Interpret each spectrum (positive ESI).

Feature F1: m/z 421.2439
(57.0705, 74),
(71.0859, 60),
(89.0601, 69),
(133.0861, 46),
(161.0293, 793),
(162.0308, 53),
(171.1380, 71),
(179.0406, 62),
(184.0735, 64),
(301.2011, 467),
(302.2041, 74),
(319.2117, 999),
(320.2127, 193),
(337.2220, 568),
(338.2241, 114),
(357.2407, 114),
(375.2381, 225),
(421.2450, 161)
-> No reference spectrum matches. No formula scored well. Neutral losses: CH2O2 to 375.2381. Small ions: 89.0601 C4H9O2+, 71.0859 C5H11+, 57.0705 C4H9+. Elutes at 22.5 min.

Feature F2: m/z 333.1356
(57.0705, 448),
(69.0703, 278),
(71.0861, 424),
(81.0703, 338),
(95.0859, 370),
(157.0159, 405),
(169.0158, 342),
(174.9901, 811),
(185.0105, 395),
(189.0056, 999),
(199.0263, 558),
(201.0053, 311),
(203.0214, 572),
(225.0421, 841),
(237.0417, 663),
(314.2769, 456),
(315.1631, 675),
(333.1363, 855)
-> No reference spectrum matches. No formula scored well. Small ions: 95.0859 C7H11+, 81.0703 C6H9+, 71.0861 C5H11+, 69.0703 C5H9+, 57.0705 C4H9+. Elutes at 22.6 min.

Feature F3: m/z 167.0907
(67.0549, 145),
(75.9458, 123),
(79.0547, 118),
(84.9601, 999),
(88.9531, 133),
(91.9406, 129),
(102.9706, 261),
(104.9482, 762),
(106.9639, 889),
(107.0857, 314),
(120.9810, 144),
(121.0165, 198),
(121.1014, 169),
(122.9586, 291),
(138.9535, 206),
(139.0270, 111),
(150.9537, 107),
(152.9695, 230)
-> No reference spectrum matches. No formula scored well. Small ions: 121.1014 C9H13+, 107.0857 C8H11+, 79.0547 C6H7+, 67.0549 C5H7+. Elutes at 22.6 min.

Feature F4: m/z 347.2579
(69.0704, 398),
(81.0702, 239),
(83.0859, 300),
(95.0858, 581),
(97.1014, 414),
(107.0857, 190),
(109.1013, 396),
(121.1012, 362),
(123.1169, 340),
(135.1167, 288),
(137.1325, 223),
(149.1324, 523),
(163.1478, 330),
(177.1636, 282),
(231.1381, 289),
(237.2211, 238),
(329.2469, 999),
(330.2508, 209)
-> The ion is C22H35O3+. Confidence 1.00. Elutes at 22.6 min.
Peak formulas, by exact mass: 69.0704 = C5H9+; 81.0702 = C6H9+; 83.0859 = C6H11+; 95.0858 = C7H11+; 97.1014 = C7H13+; 107.0857 = C8H11+; 109.1013 = C8H13+; 121.1012 = C9H13+; 123.1169 = C9H15+; 135.1167 = C10H15+; 137.1325 = C10H17+; 149.1324 = C11H17+ (C11H18O3 lost); 163.1478 = C12H19+ (C10H16O3 lost); 177.1636 = C13H21+ (C9H14O3 lost); 231.1381 = C15H19O2+ (C7H16O lost); 237.2211 = C16H29O+ (C6H6O2 lost)

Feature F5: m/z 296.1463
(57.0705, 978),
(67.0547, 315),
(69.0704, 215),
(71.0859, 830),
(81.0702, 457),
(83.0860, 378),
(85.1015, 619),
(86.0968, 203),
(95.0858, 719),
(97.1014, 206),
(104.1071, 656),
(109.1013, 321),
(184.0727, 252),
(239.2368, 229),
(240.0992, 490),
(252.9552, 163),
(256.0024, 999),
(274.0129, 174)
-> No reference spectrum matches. No formula scored well. Small ions: 109.1013 C8H13+, 104.1071 C5H14NO+, 97.1014 C7H13+, 95.0858 C7H11+, 86.0968 C5H12N+, 85.1015 C6H13+, 83.0860 C6H11+, 81.0702 C6H9+, 71.0859 C5H11+, 69.0704 C5H9+, 67.0547 C5H7+, 57.0705 C4H9+. Elutes at 22.6 min.

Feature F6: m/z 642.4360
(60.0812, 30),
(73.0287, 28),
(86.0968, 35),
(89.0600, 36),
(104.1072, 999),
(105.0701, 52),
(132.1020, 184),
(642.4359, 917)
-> Ion formula probably C38H60NO7+. Confidence 0.70. Elutes at 22.6 min.
Peak formulas, by exact mass: 104.1072 = C5H14NO+; 105.0701 = C8H9+; 132.1020 = C6H14NO2+; 642.4359 = precursor
Ranked candidates for C38H59NO7 [M+H]+: CCC=CCC=CCC=CCC=CCC=CCC=CCC=CCC=CCCC(=O)OCC(O)COC(OCC[N+](C)(C)C)C(=O)[O-] (in silico): 0.14; other: 0.86

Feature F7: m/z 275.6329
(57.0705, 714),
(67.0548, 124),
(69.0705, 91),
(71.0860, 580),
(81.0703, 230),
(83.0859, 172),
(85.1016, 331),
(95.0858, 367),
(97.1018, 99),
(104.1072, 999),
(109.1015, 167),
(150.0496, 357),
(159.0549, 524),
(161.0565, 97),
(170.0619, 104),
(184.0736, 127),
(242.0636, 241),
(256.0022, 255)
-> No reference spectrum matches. No formula scored well. Small ions: 71.0860 C5H11+, 69.0705 C5H9+, 67.0548 C5H7+, 57.0705 C4H9+. Elutes at 22.6 min.

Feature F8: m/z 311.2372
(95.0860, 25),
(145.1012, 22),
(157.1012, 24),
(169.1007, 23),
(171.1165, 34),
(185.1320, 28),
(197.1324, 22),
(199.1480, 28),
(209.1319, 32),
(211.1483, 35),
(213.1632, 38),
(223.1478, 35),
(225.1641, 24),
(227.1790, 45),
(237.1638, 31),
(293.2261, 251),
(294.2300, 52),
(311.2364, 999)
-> A weak lead: FA 22:6, C22H32O2, [M+H-H2O]+. Confidence 0.62. Elutes at 22.9 min.
Peak formulas, by exact mass: 95.0860 = C7H11+; 145.1012 = C11H13+ (C11H18O lost); 157.1012 = C12H13+ (C10H18O lost); 169.1007 = C13H13+ (C9H18O lost); 171.1165 = C13H15+ (C9H16O lost); 185.1320 = C14H17+ (C8H14O lost); 197.1324 = C15H17+ (C7H14O lost); 199.1480 = C15H19+ (C7H12O lost); 211.1483 = C16H19+ (C6H12O lost); 223.1478 = C17H19+ (C5H12O lost); 225.1641 = C17H21+ (C5H10O lost); 227.1790 = C17H23+ (C5H8O lost); 237.1638 = C18H21+ (C4H10O lost); 293.2261 = C22H29+ (H2O lost); 311.2364 = precursor

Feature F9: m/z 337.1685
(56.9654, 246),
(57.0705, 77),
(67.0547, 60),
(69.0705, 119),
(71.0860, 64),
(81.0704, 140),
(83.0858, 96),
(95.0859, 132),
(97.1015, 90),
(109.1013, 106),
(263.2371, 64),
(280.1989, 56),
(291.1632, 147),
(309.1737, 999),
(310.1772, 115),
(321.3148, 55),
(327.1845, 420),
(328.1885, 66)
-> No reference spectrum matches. No formula scored well. Neutral losses: CO to 309.1737, CH2O2 to 291.1632. Small ions: 109.1013 C8H13+, 97.1015 C7H13+, 95.0859 C7H11+, 83.0858 C6H11+, 81.0704 C6H9+, 71.0860 C5H11+, 69.0705 C5H9+, 67.0547 C5H7+, 57.0705 C4H9+. Elutes at 22.9 min.

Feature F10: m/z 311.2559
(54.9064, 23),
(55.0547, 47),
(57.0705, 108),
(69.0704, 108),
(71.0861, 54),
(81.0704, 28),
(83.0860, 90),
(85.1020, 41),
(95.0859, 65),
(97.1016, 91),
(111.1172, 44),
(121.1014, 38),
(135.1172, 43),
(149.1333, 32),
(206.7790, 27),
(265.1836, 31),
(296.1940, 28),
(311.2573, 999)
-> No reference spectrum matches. Formula candidates: C17H36NaO3+ (83% of fragment height). Small ions: 111.1172 C8H15+, 97.1016 C7H13+, 95.0859 C7H11+, 85.1020 C6H13+, 83.0860 C6H11+, 81.0704 C6H9+, 71.0861 C5H11+, 69.0704 C5H9+, 57.0705 C4H9+, 55.0547 C4H7+. Elutes at 23.0 min.

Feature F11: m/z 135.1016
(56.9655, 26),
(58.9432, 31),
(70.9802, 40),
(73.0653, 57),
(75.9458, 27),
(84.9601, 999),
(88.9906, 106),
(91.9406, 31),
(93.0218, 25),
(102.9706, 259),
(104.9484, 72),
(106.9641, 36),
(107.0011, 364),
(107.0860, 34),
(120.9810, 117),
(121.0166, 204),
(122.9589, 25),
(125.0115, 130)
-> C6H15O3+; most likely C6H14O3 as [M+H]+. No structure assigned. Much of the strong signal is not assigned to this ion. Elutes at 23.0 min.

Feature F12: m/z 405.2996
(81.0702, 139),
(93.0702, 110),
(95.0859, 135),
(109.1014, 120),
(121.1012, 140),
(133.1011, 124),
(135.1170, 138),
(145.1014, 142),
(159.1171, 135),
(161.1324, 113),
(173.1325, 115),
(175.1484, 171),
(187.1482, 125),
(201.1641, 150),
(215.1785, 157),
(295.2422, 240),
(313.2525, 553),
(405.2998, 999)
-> C25H41O4+; most likely C25H40O4 as [M+H]+. No structure assigned. Class: Glycerolipids. Confidence 0.91. Elutes at 23.2 min.
Peak formulas, by exact mass: 81.0702 = C6H9+; 93.0702 = C7H9+; 95.0859 = C7H11+; 109.1014 = C8H13+; 121.1012 = C9H13+; 133.1011 = C10H13+; 135.1170 = C10H15+; 145.1014 = C11H13+; 159.1171 = C12H15+; 161.1324 = C12H17+; 173.1325 = C13H17+; 175.1484 = C13H19+; 187.1482 = C14H19+; 201.1641 = C15H21+; 295.2422 = C22H31+ (C3H10O4 lost); 313.2525 = C22H33O+ (C3H8O3 lost); 405.2998 = precursor

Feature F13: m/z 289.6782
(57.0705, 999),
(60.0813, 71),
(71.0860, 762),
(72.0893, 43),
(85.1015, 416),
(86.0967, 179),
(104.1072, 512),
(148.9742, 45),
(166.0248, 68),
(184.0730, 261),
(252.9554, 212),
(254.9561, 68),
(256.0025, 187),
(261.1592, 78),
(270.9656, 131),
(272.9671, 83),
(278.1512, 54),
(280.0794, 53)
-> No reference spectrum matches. No formula scored well. Small ions: 86.0967 C5H12N+, 85.1015 C6H13+, 71.0860 C5H11+, 60.0813 C3H10N+, 57.0705 C4H9+. Elutes at 23.2 min.

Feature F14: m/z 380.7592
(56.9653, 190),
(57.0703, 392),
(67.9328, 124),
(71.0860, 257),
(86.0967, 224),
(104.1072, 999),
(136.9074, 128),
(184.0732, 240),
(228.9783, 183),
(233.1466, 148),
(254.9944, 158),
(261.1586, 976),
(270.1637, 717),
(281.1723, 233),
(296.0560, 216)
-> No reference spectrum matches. No formula scored well. Small ions: 104.1072 C5H14NO+, 86.0967 C5H12N+, 71.0860 C5H11+, 57.0703 C4H9+. Elutes at 23.2 min.

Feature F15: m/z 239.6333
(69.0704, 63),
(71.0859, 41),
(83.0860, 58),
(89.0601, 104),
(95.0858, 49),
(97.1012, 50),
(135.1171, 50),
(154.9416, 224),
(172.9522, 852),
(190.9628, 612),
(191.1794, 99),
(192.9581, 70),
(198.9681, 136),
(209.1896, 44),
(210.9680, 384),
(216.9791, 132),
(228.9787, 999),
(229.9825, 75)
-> Likely inorganic or metal-containing ion. Confidence 0.80. Elutes at 23.2 min.

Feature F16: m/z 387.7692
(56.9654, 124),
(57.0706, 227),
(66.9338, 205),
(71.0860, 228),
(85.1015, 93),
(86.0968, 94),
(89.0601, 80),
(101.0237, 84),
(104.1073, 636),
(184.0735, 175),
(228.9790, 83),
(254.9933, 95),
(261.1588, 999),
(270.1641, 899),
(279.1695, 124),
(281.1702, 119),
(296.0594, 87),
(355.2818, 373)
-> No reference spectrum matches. No formula scored well. Small ions: 104.1073 C5H14NO+, 101.0237 C4H5O3+, 89.0601 C4H9O2+, 86.0968 C5H12N+, 85.1015 C6H13+, 71.0860 C5H11+, 57.0706 C4H9+. Elutes at 23.3 min.

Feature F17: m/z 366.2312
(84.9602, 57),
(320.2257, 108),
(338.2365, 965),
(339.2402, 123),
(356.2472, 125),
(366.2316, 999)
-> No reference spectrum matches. Formula candidates: C17H36NO5S+ (51% of fragment height). Neutral losses: CO to 338.2365, CH2O2 to 320.2257. Elutes at 23.3 min.

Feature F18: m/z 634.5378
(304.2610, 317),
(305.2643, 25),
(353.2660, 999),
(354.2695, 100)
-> Ion formula probably C37H73NNaO5+. This ion alone may not settle the call. Confidence 0.82. Elutes at 23.4 min.
Peak formulas, by exact mass: 304.2610 = C18H35NNaO+; 353.2660 = C19H38NaO4+

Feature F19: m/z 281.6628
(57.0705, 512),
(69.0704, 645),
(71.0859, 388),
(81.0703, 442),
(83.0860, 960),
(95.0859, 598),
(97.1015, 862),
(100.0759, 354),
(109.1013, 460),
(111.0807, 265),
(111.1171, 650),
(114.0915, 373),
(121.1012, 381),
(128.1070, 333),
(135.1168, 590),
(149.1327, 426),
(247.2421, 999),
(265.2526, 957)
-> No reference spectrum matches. No formula scored well. Small ions: 81.0703 C6H9+, 71.0859 C5H11+, 69.0704 C5H9+, 57.0705 C4H9+. Elutes at 23.4 min.

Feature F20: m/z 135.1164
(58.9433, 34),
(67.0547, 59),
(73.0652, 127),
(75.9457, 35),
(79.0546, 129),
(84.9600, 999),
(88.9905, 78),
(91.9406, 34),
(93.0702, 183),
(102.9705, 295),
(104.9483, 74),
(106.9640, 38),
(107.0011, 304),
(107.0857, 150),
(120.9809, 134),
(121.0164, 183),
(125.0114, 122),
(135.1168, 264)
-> The ion is C10H15+. May be an in-source fragment. Much of the strong signal is not assigned to this ion. Elutes at 23.5 min.

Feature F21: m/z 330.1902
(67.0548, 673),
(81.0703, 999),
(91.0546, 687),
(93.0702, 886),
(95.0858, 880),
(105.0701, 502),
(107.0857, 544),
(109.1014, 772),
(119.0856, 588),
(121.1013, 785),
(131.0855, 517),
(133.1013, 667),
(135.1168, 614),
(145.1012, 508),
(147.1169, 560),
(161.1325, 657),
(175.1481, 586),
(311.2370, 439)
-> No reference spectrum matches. Formula candidates: C16H28NO6+ (96% of fragment height). Small ions: 161.1325 C12H17+, 147.1169 C11H15+, 145.1012 C11H13+, 135.1168 C10H15+, 133.1013 C10H13+, 131.0855 C10H11+, 121.1013 C9H13+, 119.0856 C9H11+, 109.1014 C8H13+, 107.0857 C8H11+, 105.0701 C8H9+, 95.0858 C7H11+, 93.0702 C7H9+, 91.0546 C7H7+, 81.0703 C6H9+, 67.0548 C5H7+. Elutes at 23.5 min.

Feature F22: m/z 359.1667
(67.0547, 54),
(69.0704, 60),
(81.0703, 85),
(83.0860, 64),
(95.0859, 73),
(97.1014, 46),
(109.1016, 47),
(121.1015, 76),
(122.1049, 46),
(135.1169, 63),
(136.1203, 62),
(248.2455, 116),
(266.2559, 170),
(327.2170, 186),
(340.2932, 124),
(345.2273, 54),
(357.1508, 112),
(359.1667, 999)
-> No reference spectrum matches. No formula scored well. Small ions: 135.1169 C10H15+, 121.1015 C9H13+, 109.1016 C8H13+, 97.1014 C7H13+, 95.0859 C7H11+, 83.0860 C6H11+, 81.0703 C6H9+, 69.0704 C5H9+, 67.0547 C5H7+. Elutes at 23.6 min.

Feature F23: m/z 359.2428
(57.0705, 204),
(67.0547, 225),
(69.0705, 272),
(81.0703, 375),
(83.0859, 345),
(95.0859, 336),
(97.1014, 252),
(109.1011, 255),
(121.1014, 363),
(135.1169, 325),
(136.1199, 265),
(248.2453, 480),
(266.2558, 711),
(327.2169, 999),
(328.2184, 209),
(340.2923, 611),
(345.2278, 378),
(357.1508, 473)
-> Ion formula probably C19H35O6+. Elutes at 23.6 min.

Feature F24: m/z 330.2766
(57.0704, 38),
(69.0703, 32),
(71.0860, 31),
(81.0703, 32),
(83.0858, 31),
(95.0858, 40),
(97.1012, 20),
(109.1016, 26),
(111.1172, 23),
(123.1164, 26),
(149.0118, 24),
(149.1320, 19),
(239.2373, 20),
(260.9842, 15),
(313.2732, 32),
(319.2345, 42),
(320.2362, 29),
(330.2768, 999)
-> The ion is C20H37NNaO+. This ion alone may not settle the call. Confidence 0.97. Elutes at 23.7 min.
Peak formulas, by exact mass: 57.0704 = C4H9+; 69.0703 = C5H9+; 71.0860 = C5H11+; 81.0703 = C6H9+; 83.0858 = C6H11+; 95.0858 = C7H11+; 97.1012 = C7H13+; 109.1016 = C8H13+; 111.1172 = C8H15+; 123.1164 = C9H15+; 149.1320 = C11H17+ (C9H20NNaO lost); 239.2373 = C16H31O+ (C4H6NNa lost); 330.2768 = precursor

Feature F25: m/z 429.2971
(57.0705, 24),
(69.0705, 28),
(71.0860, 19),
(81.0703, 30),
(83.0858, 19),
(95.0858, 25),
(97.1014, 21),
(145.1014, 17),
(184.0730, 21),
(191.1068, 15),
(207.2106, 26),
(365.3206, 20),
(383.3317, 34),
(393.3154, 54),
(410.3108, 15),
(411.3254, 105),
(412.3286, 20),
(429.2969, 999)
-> The ion is C25H42NaO4+. This ion alone may not settle the call. Confidence 0.98. Elutes at 23.7 min.
Peak formulas, by exact mass: 57.0705 = C4H9+; 69.0705 = C5H9+; 71.0860 = C5H11+; 81.0703 = C6H9+; 83.0858 = C6H11+; 95.0858 = C7H11+; 97.1014 = C7H13+; 145.1014 = C11H13+; 184.0730 = C9H12O4+•; 191.1068 = C12H15O2+; 207.2106 = C15H27+; 429.2969 = precursor

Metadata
Sample origin: Pavona decussata
Instrument: ThermoTM Q-ExactiveTM mass spectrometer
Preparation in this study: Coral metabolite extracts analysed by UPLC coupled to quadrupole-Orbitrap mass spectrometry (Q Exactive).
Material: coral
Project: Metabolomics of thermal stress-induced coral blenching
